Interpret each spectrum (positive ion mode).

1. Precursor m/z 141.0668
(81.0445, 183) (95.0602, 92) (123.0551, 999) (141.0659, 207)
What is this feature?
Tentatively imidazole propionate, O=C(O)CCc1c[nH]cn1 (C6H8N2O2, [M+H]+). Class: Azoles. Retention time: 12.1 min.
Possible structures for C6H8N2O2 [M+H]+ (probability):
- imidazole propionate, O=C(O)CCc1c[nH]cn1 (0.53)
- 2-(1,2-dihydropyrazin-2-yl)acetic acid, O=C(O)CC1C=NC=CN1 (0.05)
- not listed (0.42)
Assigned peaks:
- 81.0445 = C4H5N2+ loss of C2H4O2
- 95.0602 = C5H7N2+ loss of CH2O2
- 123.0551 = C6H7N2O+ loss of H2O
- 141.0659 = precursor

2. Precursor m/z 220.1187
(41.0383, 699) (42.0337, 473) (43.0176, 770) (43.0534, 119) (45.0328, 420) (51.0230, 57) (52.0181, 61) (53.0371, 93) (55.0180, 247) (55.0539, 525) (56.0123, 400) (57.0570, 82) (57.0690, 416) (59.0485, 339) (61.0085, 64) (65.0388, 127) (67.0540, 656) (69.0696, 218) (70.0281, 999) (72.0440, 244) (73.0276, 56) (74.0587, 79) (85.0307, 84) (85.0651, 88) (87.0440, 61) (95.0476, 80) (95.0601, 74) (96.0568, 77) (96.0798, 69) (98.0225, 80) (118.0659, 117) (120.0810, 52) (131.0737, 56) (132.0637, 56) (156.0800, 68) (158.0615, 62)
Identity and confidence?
[M+H]+ of C9H17NO5, probably pantothenic acid, CC(C)(CO)C(O)C(=O)NCCC(=O)O. Retention time: 5.9 min.
Possible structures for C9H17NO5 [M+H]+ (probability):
- pantothenic acid, CC(C)(CO)C(O)C(=O)NCCC(=O)O (0.84)
- 3-[(3,5-dihydroxy-3-methylpentanoyl)amino]propanoic acid, CC(O)(CCO)CC(=O)NCCC(=O)O (0.03)
- not listed (0.13)
Assigned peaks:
- 41.0383 = C3H5+ loss of C6H13NO5
- 42.0337 = C2H4N+ loss of C7H14O5
- 43.0176 = C2H3O+ loss of C7H15NO4
- 43.0534 = C3H7+ loss of C6H11NO5
- 45.0328 = C2H5O+ loss of C7H13NO4
- 51.0230 = C4H3+ loss of C5H15NO5
- 52.0181 = C3H2N+ loss of C6H16O5
- 55.0180 = C3H3O+ loss of C6H15NO4
- 55.0539 = C4H7+ loss of C5H11NO5
- 56.0123 = C2H2NO+ loss of C7H16O4
- 57.0690 = C4H9+ loss of C5H9NO5
- 59.0485 = C3H7O+ loss of C6H11NO4
- 65.0388 = C5H5+ loss of C4H13NO5
- 67.0540 = C5H7+ loss of C4H11NO5
- 69.0696 = C5H9+ loss of C4H9NO5
- 70.0281 = C3H4NO+ loss of C6H14O4
- 72.0440 = C3H6NO+ loss of C6H12O4
- 73.0276 = C3H5O2+ loss of C6H13NO3
- 85.0651 = C5H9O+ loss of C4H9NO4
- 87.0440 = C4H7O2+ loss of C5H11NO3
- 96.0798 = C6H10N+ loss of C3H8O5
- 118.0659 = C8H8N+ loss of CH10O5
- 120.0810 = C8H10N+ loss of CH8O5

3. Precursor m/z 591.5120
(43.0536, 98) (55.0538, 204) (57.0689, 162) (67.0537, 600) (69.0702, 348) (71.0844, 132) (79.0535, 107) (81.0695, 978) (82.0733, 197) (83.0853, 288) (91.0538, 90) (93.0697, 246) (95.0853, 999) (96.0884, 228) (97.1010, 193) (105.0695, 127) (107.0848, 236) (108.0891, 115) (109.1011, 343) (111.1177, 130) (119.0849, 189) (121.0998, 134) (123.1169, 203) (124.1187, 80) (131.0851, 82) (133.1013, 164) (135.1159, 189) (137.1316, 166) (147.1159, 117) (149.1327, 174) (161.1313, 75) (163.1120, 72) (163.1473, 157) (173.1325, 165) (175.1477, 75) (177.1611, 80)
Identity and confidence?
Fragments with one fitting formula: 173.1325 C13H17+, 163.1120 C11H15O+, 149.1327 C11H17+, 133.1013 C10H13+, 131.0851 C10H11+, 123.1169 C9H15+, 119.0849 C9H11+, 109.1011 C8H13+, 105.0695 C8H9+, 97.1010 C7H13+, 95.0853 C7H11+, 93.0697 C7H9+, 91.0538 C7H7+, 83.0853 C6H11+, 81.0695 C6H9+, 69.0702 C5H9+, 67.0537 C5H7+, 55.0538 C4H7+. Retention time: 3.3 min.

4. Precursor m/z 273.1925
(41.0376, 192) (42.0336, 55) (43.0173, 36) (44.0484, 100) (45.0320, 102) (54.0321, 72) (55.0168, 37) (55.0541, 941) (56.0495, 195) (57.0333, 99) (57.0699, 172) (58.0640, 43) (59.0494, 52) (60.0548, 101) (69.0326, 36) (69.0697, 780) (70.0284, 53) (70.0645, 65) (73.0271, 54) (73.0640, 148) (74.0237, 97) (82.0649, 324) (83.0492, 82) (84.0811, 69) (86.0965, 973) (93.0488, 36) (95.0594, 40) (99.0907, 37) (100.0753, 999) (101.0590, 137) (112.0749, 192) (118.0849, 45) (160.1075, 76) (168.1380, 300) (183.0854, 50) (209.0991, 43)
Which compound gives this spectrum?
Ion C12H25N4O3+, likely [M+H]+ of C12H24N4O3; structure open. Class: Carboxylic acids and derivatives. A better scan would help confirm this. Retention time: 12.7 min.
Possible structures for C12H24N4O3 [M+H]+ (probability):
- CCC(C)C(NC(=O)CCCCNC(=N)N)C(=O)O (in silico) (0.16)
- CC(C)CC(NC(=O)CCCCNC(=N)N)C(=O)O (in silico) (0.04)
- not listed (0.80)
Assigned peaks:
- 41.0376 = C3H5+
- 42.0336 = C2H4N+
- 44.0484 = C2H6N+
- 55.0541 = C4H7+
- 56.0495 = C3H6N+
- 57.0333 = C3H5O+
- 57.0699 = C4H9+
- 58.0640 = C3H8N+
- 59.0494 = C3H7O+
- 69.0697 = C5H9+
- 70.0284 = C3H4NO+
- 70.0645 = C4H8N+
- 73.0640 = C4H9O+
- 74.0237 = C2H4NO2+ loss of C10H21N3O
- 82.0649 = C5H8N+ loss of C7H17N3O3
- 83.0492 = C5H7O+ loss of C7H18N4O2
- 84.0811 = C5H10N+ loss of C7H15N3O3
- 86.0965 = C5H12N+ loss of C7H13N3O3
- 100.0753 = C5H10NO+ loss of C7H15N3O2
- 101.0590 = C5H9O2+ loss of C7H16N4O
- 112.0749 = C6H10NO+ loss of C6H15N3O2
- 160.1075 = C6H14N3O2+ loss of C6H11NO
- 168.1380 = C10H18NO+ loss of C2H7N3O2

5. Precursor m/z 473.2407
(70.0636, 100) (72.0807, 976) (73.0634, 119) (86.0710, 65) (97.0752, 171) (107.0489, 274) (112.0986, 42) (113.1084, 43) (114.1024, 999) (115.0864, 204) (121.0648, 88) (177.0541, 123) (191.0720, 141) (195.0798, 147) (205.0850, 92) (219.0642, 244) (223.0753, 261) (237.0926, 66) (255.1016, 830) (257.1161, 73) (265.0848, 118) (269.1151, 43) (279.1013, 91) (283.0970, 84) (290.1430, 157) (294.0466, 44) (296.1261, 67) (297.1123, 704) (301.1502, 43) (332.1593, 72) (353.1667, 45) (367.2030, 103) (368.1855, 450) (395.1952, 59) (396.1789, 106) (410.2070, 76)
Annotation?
Fragments with one fitting formula: 121.0648 C8H9O+, 115.0864 C5H11N2O+, 114.1024 C5H12N3+, 107.0489 C7H7O+, 86.0710 C3H8N3+, 72.0807 C4H10N+. Tentative formulas, best first: C24H33N4O6+ 0.12. Retention time: 8.9 min.

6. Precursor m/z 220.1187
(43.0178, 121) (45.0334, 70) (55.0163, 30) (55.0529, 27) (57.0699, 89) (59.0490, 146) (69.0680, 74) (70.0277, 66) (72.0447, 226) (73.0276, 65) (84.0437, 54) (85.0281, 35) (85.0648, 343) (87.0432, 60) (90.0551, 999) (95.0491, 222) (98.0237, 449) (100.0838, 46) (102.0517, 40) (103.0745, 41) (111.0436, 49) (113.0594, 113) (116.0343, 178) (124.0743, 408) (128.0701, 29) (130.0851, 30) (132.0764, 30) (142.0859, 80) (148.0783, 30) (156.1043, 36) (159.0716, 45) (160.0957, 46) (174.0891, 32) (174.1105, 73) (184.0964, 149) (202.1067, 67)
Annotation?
[M+H]+ of C9H17NO5, probably pantothenic acid, CC(C)(CO)C(O)C(=O)NCCC(=O)O. Retention time: 6.4 min.
Possible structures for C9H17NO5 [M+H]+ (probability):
- pantothenic acid, CC(C)(CO)C(O)C(=O)NCCC(=O)O (0.84)
- not listed (0.16)
Assigned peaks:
- 43.0178 = C2H3O+ loss of C7H15NO4
- 45.0334 = C2H5O+ loss of C7H13NO4
- 57.0699 = C4H9+ loss of C5H9NO5
- 59.0490 = C3H7O+ loss of C6H11NO4
- 70.0277 = C3H4NO+ loss of C6H14O4
- 72.0447 = C3H6NO+ loss of C6H12O4
- 73.0276 = C3H5O2+ loss of C6H13NO3
- 84.0437 = C4H6NO+ loss of C5H12O4
- 85.0648 = C5H9O+ loss of C4H9NO4
- 87.0432 = C4H7O2+ loss of C5H11NO3
- 90.0551 = C3H8NO2+ loss of C6H10O3
- 95.0491 = C6H7O+ loss of C3H11NO4
- 98.0237 = C4H4NO2+ loss of C5H14O3
- 103.0745 = C5H11O2+ loss of C4H7NO3
- 111.0436 = C6H7O2+ loss of C3H11NO3
- 113.0594 = C6H9O2+ loss of C3H9NO3
- 116.0343 = C4H6NO3+ loss of C5H12O2
- 142.0859 = C7H12NO2+ loss of C2H6O3
- 160.0957 = C7H14NO3+ loss of C2H4O2
- 184.0964 = C9H14NO3+ loss of 2 H2O
- 202.1067 = C9H16NO4+ loss of H2O

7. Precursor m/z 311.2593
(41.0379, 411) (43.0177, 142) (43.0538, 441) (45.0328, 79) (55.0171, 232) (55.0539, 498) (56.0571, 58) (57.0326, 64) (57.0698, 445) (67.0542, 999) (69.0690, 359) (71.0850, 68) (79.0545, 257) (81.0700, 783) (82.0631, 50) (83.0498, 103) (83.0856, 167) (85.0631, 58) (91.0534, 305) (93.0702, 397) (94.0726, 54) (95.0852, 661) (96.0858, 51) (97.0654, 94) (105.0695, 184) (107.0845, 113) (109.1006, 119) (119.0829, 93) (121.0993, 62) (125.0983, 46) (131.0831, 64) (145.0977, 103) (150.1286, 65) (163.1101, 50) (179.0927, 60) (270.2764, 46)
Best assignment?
Tentatively the lipid FA 18:2;O methyl ester (C19H34O3, [M+H]+). Retention time: 3.8 min.
Assigned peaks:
- 41.0379 = C3H5+
- 43.0177 = C2H3O+
- 43.0538 = C3H7+
- 45.0328 = C2H5O+
- 55.0171 = C3H3O+
- 55.0539 = C4H7+
- 57.0326 = C3H5O+
- 57.0698 = C4H9+
- 67.0542 = C5H7+
- 69.0690 = C5H9+
- 71.0850 = C5H11+
- 79.0545 = C6H7+
- 81.0700 = C6H9+
- 83.0498 = C5H7O+
- 83.0856 = C6H11+
- 91.0534 = C7H7+
- 93.0702 = C7H9+
- 95.0852 = C7H11+
- 97.0654 = C6H9O+
- 105.0695 = C8H9+
- 107.0845 = C8H11+
- 109.1006 = C8H13+

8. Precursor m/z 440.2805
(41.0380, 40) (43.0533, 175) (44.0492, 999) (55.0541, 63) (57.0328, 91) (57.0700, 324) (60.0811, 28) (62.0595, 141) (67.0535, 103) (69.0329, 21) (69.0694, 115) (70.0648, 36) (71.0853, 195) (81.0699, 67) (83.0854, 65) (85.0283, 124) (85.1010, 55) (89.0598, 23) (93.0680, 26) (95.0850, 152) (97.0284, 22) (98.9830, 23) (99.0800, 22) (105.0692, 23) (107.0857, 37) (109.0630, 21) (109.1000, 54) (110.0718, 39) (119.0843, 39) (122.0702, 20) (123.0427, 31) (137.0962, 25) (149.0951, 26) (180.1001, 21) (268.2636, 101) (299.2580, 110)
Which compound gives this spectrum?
Tentative formulas, best first: C27H38NO4+ 0.74. Top candidate: [M+H]+ of C27H37NO4. Under C27H38NO4+: main product ions: 109.1000 C8H13+, 95.0850 C7H11+, 85.1010 C6H13+, 85.0283 C4H5O2+, 83.0854 C6H11+, 81.0699 C6H9+, 71.0853 C5H11+, 69.0694 C5H9+, 67.0535 C5H7+, 62.0595 C2H8NO+, 57.0700 C4H9+, 57.0328 C3H5O+, 55.0541 C4H7+, 44.0492 C2H6N+, 43.0533 C3H7+, 41.0380 C3H5+. Retention time: 4.2 min.

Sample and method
Organism or sample type: Mus musculus
Acquired on: Agilent 6545 series quadrupole
Preparation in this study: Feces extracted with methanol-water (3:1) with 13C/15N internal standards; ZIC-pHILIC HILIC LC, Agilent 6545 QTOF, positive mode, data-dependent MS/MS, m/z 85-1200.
Sample metadata: material: feces; time: day 0; treatment: naive, no treatment; mouse group: A; strain: C57BL/6
Data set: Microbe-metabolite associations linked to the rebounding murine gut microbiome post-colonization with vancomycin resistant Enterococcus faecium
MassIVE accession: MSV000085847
